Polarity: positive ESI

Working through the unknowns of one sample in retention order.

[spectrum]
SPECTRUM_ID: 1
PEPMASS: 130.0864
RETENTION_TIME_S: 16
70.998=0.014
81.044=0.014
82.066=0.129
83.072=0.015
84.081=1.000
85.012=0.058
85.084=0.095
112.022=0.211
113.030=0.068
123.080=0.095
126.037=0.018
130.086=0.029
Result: Likely formula C6H11NO2 ([M+H]+, ion C6H12NO2+). Likely class: Carboxylic acids and derivatives. This scan alone may not settle the call. (p = 0.93).
Chance of each structure for C6H11NO2 [M+H]+: cycloleucine, NC1(C(=O)O)CCCC1 0.21; 4-Methyl-2-pyroolidine carboxylic acid, CC1CNC(C(=O)O)C1 0.07; Pipecolic acid, O=C(O)C1CCCCN1 0.05; N-Methyl-L-proline, CN1CCCC1C(=O)O 0.03; none of these 0.64
Fragment ions: 82.066: C5H8N+ (loss of CH4O2); 84.081: C5H10N+ (loss of CH2O2); 130.086: C6H12NO2+ precursor

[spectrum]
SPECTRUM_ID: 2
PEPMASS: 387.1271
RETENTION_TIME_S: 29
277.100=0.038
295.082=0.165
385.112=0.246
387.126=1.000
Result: Tentative composition C15H29Cl2N2O3S+.

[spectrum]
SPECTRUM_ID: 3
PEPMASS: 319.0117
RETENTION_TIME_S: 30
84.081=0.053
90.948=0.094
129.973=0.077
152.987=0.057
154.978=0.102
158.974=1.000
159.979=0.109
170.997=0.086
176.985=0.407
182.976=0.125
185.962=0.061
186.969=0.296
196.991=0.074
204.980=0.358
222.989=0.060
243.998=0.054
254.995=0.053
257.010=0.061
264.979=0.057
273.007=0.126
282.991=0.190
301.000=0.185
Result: Likely inorganic or metal-containing ion. (p = 0.80)

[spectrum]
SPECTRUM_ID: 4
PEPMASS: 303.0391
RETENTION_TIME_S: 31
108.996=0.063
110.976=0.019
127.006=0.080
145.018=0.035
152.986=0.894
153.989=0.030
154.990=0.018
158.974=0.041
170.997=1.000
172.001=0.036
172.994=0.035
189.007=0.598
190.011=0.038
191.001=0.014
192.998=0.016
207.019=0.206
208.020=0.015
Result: Likely metal adduct ion. (p = 0.74)

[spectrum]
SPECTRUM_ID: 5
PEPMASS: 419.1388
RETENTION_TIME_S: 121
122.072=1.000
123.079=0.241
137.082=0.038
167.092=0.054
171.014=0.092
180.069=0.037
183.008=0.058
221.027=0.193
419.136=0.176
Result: Small ions: 167.092 C6H15O5+, 122.072 C6H8N3+.

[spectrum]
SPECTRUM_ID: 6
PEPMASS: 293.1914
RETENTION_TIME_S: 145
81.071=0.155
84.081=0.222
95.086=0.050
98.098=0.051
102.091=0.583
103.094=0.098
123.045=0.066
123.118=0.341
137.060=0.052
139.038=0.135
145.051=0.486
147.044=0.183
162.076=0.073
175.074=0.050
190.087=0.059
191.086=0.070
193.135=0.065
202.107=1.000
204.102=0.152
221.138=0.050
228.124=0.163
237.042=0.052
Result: Small ions: 84.081 C5H10N+.

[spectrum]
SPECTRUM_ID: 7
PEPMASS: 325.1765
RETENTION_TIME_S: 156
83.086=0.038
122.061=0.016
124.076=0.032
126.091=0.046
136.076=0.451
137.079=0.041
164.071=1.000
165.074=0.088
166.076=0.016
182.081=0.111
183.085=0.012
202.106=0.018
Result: Tentative composition C16H25N2O5+. This scan alone may not settle the call. (p = 0.67).
Fragment ions: 126.091: C7H12NO+; 136.076: C8H10NO+; 164.071: C9H10NO2+; 182.081: C9H12NO3+

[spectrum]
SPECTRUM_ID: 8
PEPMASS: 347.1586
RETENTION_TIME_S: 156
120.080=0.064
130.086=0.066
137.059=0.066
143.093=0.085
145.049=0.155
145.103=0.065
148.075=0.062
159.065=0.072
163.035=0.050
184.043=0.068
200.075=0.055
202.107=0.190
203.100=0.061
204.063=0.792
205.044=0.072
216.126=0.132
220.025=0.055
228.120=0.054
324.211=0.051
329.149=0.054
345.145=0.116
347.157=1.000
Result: Small ions: 159.065 C7H11O4+, 143.093 C5H11N4O+, 120.080 C8H10N+.

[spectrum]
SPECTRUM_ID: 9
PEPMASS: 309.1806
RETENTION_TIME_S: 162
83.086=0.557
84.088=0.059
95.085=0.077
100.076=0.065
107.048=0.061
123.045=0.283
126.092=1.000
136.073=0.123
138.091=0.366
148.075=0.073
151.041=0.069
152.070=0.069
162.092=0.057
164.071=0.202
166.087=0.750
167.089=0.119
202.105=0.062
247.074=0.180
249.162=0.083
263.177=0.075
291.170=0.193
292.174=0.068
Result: Losses from the precursor: H2O to 291.170. Small ions: 166.087 C9H12NO2+, 148.075 C9H10NO+, 138.091 C8H12NO+, 126.092 C7H12NO+, 123.045 C7H7O2+, 95.085 C7H11+.

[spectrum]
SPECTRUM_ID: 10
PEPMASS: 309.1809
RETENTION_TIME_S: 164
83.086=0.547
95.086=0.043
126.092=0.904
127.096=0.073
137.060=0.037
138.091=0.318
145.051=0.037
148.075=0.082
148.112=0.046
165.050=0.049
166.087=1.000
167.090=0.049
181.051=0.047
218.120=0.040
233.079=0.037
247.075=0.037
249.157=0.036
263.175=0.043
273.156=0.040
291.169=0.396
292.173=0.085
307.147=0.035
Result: Tentative formulas, best first: C16H25N2O4+ (49% of fragment height). The first would be C16H24N2O4 as [M+H]+. If C16H25N2O4+: peaks explained: 263.175 C15H23N2O2+, 181.051 C9H9O4+, 166.087 C9H12NO2+, 148.112 C10H14N+, 138.091 C8H12NO+, 126.092 C7H12NO+, 95.086 C7H11+, 83.086 C6H11+.

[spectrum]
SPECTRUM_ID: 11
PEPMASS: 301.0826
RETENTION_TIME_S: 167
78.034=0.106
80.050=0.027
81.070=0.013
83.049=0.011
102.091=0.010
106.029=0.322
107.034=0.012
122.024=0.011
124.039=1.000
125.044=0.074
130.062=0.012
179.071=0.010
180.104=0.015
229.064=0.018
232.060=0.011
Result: Tentative formulas, best first: C15H13N2O5+ (84% of fragment height). The first would be C15H12N2O5 as [M+H]+. If C15H13N2O5+: fragment formulas: 124.039 C6H6NO2+, 106.029 C6H4NO+, 78.034 C5H4N+.

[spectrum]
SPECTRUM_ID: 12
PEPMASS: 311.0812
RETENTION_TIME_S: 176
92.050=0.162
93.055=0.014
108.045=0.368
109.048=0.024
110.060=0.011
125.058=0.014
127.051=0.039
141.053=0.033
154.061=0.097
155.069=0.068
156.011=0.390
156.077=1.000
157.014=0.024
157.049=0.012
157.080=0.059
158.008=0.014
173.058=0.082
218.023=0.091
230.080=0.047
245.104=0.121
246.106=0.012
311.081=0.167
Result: Likely Sulfadimethoxine, COc1cc(NS(=O)(=O)c2ccc(N)cc2)nc(OC)n1 (C12H14N4O4S, [M+H]+). Likely class: Benzene and substituted derivatives. (p = 0.79).
Chance of each structure for C12H14N4O4S [M+H]+: Sulfadimethoxine, COc1cc(NS(=O)(=O)c2ccc(N)cc2)nc(OC)n1 0.79; sulphamoprine, COc1cc(OC)nc(NS(=O)(=O)c2ccc(N)cc2)n1 0.09; Sulfadoxine, COc1ncnc(NS(=O)(=O)c2ccc(N)cc2)c1OC 0.05; none of these 0.07
Fragment ions: 92.050: C6H6N+; 108.045: C6H6NO+; 154.061: C6H8N3O2+; 156.011: C6H6NO2S+; 156.077: C6H10N3O2+; 218.023: C6H8N3O4S+ (loss of C6H7N); 245.104: C12H13N4O2+ (loss of H2O2S); 311.081: C12H15N4O4S+ precursor

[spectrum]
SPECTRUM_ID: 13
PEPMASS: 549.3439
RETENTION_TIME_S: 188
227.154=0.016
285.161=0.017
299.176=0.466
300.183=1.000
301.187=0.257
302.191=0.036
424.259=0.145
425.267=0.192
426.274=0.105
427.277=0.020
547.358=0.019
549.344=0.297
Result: Likely formula C32H44N4O4 ([M+H]+, ion C32H45N4O4+). Likely class: Tetrapyrroles and derivatives. This scan alone may not settle the call. (p = 0.89).
Fragment ions: 299.176: C18H23N2O2+; 300.183: C18H24N2O2+•; 424.259: C25H34N3O3+; 425.267: C25H35N3O3+•; 549.344: C32H45N4O4+ precursor

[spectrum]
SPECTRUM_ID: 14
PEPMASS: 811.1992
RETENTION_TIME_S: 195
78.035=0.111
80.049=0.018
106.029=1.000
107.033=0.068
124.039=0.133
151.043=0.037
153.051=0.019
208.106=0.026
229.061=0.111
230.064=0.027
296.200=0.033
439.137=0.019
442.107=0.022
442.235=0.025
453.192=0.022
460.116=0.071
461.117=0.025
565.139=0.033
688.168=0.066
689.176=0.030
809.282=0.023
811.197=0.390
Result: Likely inositol hexanicotinate, O=C(OC1C(OC(=O)c2cccnc2)C(OC(=O)c2cccnc2)C(OC(=O)c2cccnc2)C(OC(=O)c2cccnc2)C1OC(=O)c1cccnc1)c1cccnc1 (C42H30N6O12, [M+H]+). Likely class: Carboxylic acids and derivatives. (p = 0.80).
Chance of each structure for C42H30N6O12 [M+H]+: inositol hexanicotinate, O=C(OC1C(OC(=O)c2cccnc2)C(OC(=O)c2cccnc2)C(OC(=O)c2cccnc2)C(OC(=O)c2cccnc2)C1OC(=O)c1cccnc1)c1cccnc1 0.80; none of these 0.20
Fragment ions: 78.035: C5H4N+; 106.029: C6H4NO+; 124.039: C6H6NO2+; 229.061: C12H9N2O3+; 688.168: C36H26N5O10+; 811.197: C42H31N6O12+ precursor

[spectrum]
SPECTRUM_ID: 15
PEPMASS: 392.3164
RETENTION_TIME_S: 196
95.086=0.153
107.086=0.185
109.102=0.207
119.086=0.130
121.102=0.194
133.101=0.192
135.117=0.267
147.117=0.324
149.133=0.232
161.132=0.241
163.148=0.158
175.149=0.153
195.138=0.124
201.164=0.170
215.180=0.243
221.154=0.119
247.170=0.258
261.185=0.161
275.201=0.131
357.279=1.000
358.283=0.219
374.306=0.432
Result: [M+H]+ of C24H41NO3; a weak lead is CC(CCC(=O)O)C1CCC2C3C(O)CC4CC(N)CCC4(C)C3CCC12C or something close to it. Likely class: Steroids and steroid derivatives. (p = 0.51).
Chance of each structure for C24H41NO3 [M+H]+: CC(CCC(=O)O)C1CCC2C3C(O)CC4CC(N)CCC4(C)C3CCC12C 0.12; CC(CCC(=O)O)C1CCC2C3CCC4CC(N)CCC4(C)C3CC(O)C12C 0.08; none of these 0.80
Fragment ions: 95.086: C7H11+; 107.086: C8H11+; 109.102: C8H13+; 119.086: C9H11+; 121.102: C9H13+; 133.101: C10H13+; 135.117: C10H15+; 147.117: C11H15+; 149.133: C11H17+; 161.132: C12H17+; 163.148: C12H19+; 175.149: C13H19+; 195.138: C12H19O2+; 201.164: C15H21+; 215.180: C16H23+; 221.154: C14H21O2+; 247.170: C16H23O2+; 261.185: C17H25O2+; 275.201: C18H27O2+; 357.279: C24H37O2+ (loss of H2O + NH3); 374.306: C24H40NO2+ (loss of H2O)

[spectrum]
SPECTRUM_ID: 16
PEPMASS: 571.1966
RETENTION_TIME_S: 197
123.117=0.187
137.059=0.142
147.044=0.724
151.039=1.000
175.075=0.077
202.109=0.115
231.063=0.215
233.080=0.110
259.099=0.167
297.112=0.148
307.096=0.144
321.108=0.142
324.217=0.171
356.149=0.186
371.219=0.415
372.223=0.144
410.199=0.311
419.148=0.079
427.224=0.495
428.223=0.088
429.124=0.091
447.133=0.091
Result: Small ions: 123.117 C9H15+.

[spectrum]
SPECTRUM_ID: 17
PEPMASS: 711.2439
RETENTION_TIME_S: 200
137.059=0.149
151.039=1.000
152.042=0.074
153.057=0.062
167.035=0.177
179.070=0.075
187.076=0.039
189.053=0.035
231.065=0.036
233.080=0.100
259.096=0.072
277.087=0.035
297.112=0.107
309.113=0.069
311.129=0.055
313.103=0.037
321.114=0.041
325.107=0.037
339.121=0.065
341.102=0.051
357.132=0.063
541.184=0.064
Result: Tentative composition C40H39O12+. (p = 0.82).
Fragment ions: 137.059: C8H9O2+; 151.039: C8H7O3+; 167.035: C8H7O4+; 179.070: C10H11O3+; 233.080: C13H13O4+; 259.096: C15H15O4+; 297.112: C18H17O4+; 309.113: C19H17O4+; 311.129: C19H19O4+; 341.102: C19H17O6+

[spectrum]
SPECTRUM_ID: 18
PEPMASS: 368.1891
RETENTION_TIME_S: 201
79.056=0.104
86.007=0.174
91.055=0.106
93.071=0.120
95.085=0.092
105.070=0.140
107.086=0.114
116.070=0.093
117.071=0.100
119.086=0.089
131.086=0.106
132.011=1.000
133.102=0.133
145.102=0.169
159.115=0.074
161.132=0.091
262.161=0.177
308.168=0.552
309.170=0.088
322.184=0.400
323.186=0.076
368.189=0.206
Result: Likely formula C19H29NO4S ([M+H]+, ion C19H30NO4S+). (p = 0.89).
Fragment ions: 86.007: C3H4NS+; 91.055: C7H7+; 93.071: C7H9+; 95.085: C7H11+; 105.070: C8H9+; 107.086: C8H11+; 116.070: C5H10NO2+; 117.071: C9H9+; 119.086: C9H11+; 131.086: C10H11+; 132.011: C4H6NO2S+; 133.102: C10H13+; 145.102: C11H13+; 161.132: C12H17+; 308.168: C17H26NO2S+ (loss of C2H4O2); 322.184: C18H28NO2S+ (loss of CH2O2); 368.189: C19H30NO4S+ precursor

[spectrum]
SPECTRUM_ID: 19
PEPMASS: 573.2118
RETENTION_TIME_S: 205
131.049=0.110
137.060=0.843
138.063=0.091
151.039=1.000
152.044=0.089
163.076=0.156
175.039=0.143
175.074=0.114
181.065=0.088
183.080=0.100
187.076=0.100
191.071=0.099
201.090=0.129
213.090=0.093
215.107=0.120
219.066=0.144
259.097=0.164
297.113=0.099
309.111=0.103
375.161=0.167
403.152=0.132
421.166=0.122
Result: Tentative composition C33H33O9+. (p = 0.75).
Fragment ions: 131.049: C9H7O+; 137.060: C8H9O2+; 151.039: C8H7O3+; 163.076: C10H11O2+; 175.039: C10H7O3+; 181.065: C13H9O+; 187.076: C12H11O2+; 191.071: C11H11O3+; 215.107: C14H15O2+; 219.066: C12H11O4+; 259.097: C15H15O4+; 297.113: C18H17O4+; 421.166: C25H25O6+

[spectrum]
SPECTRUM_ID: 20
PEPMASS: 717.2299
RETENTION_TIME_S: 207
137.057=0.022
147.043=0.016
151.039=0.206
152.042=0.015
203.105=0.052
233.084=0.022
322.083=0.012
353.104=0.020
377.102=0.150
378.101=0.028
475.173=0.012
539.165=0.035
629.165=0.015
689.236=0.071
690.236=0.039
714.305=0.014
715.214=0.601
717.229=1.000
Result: Tentative composition C40H38NaO11+. Another ion of the same compound would help confirm this.

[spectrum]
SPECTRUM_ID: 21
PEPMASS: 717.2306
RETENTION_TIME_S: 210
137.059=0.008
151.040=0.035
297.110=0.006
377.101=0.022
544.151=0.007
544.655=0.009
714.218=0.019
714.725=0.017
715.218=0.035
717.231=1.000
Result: Composition C40H38NaO11+; not identified further. Another ion of the same compound would help confirm this.

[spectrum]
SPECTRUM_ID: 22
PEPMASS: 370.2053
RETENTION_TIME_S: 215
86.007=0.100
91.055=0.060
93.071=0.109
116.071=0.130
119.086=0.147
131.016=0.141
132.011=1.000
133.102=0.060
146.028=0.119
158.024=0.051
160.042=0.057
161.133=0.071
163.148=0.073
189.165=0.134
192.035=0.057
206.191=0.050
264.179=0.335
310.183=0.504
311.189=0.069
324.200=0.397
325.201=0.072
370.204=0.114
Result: Likely formula C19H31NO4S ([M+H]+, ion C19H32NO4S+). Likely class: Carboxylic acids and derivatives. (p = 0.86).
Fragment ions: 86.007: C3H4NS+; 91.055: C7H7+; 93.071: C7H9+; 116.071: C5H10NO2+; 119.086: C9H11+; 131.016: C5H7O2S+; 132.011: C4H6NO2S+; 133.102: C10H13+; 160.042: C6H10NO2S+; 161.133: C12H17+; 163.148: C12H19+; 206.191: C14H24N+; 264.179: C16H26NS+; 310.183: C17H28NO2S+ (loss of C2H4O2); 324.200: C18H30NO2S+ (loss of CH2O2); 370.204: C19H32NO4S+ precursor
